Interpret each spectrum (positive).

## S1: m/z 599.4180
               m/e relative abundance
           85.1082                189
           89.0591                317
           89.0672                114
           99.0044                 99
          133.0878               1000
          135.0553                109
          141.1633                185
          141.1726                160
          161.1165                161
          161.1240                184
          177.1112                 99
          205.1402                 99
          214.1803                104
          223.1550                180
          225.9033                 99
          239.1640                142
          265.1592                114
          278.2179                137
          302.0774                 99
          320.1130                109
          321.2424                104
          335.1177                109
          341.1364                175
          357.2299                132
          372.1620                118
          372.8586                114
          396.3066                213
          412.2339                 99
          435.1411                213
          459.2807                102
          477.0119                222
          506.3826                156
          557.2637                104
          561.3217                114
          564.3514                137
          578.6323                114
Best ion formula, uncertain: C33H59O9+. Some main peaks are unassigned, so the spectrum may be mixed. Retention time: 574 s.

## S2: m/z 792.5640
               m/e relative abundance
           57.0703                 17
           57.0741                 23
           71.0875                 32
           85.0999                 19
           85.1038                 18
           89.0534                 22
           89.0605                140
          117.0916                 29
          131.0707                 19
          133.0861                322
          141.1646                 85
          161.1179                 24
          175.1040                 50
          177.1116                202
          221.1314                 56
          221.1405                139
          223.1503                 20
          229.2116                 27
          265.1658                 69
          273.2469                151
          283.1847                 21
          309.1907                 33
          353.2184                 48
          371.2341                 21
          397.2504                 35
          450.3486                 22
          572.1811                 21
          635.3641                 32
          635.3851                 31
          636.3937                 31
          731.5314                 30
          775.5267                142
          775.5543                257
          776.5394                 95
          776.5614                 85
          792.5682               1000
Best ion formula, uncertain: C38H82NO15+. (p = 0.85). Retention time: 578 s.
Annotated peaks: 792.5682 = precursor | 776.5394 = C37H78NO15+ loss of CH4 | 635.3851 = C28H59O15+ | 397.2504 = C29H33O+ | 371.2341 = C27H31O+ | 353.2184 = C16H33O8+ | 309.1907 = C14H29O7+ | 265.1658 = C12H25O6+ | 223.1503 = C17H19+ | 221.1314 = C17H17+ | 177.1116 = C8H17O4+ | 161.1179 = C8H17O3+ | 141.1646 = C10H21+ | 133.0861 = C6H13O3+ | 131.0707 = C6H11O3+ | 117.0916 = C6H13O2+ | 89.0605 = C4H9O2+ | 85.0999 = C6H13+ | 57.0703 = C4H9+

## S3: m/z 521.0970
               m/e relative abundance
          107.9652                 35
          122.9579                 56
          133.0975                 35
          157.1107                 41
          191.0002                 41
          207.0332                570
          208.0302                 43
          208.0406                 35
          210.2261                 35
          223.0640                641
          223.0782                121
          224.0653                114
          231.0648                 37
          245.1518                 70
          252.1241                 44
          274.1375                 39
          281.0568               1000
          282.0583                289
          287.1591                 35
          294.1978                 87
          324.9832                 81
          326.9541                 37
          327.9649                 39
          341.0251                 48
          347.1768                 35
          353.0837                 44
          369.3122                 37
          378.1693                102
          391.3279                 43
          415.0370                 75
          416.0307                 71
Reads as siloxane background ion. (p = 0.95). Retention time: 785 s.

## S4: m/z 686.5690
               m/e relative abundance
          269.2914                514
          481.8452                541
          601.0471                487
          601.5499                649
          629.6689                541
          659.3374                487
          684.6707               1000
Reads as inorganic or metal-containing ion. (p = 0.65). Retention time: 917 s.

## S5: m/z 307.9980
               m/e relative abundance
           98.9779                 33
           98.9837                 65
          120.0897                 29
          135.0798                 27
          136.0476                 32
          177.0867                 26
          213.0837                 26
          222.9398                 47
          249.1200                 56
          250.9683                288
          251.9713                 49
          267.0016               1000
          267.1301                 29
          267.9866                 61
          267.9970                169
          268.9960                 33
Reads as siloxane background ion. (p = 0.95). Retention time: 950 s.

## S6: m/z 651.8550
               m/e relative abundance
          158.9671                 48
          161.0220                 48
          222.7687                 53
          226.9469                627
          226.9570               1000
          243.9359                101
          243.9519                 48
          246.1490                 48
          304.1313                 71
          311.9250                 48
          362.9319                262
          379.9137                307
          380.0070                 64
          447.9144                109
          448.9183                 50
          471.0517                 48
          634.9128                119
Reads as inorganic or metal-containing ion. (p = 0.65). Retention time: 992 s.

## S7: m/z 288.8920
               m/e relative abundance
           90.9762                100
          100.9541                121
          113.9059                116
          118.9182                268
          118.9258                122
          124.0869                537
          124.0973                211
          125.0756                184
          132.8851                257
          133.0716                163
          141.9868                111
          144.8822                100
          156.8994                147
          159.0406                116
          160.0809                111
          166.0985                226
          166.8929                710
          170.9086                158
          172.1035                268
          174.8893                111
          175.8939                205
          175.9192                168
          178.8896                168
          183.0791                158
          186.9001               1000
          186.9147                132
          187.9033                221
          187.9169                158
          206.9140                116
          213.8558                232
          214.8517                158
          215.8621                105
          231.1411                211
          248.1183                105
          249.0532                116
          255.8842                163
Reads as inorganic or metal-containing ion. (p = 0.65). Retention time: 993 s.

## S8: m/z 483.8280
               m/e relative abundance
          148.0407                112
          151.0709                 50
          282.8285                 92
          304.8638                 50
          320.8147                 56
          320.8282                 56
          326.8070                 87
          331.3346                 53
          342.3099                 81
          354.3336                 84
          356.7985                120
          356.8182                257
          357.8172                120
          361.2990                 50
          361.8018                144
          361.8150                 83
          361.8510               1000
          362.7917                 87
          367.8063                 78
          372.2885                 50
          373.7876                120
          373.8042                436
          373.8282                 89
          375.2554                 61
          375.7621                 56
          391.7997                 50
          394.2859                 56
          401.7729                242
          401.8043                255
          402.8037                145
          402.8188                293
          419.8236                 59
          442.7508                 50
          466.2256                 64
Reads as inorganic or metal-containing ion. (p = 0.65). Retention time: 996 s.

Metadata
Source given for the study: cover crops
Preparation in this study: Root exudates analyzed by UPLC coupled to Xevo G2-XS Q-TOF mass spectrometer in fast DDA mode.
Run details: material: root exudate
Data set: CoverCrop RootExudates LCMS/MS DDA
Tags: cover crops
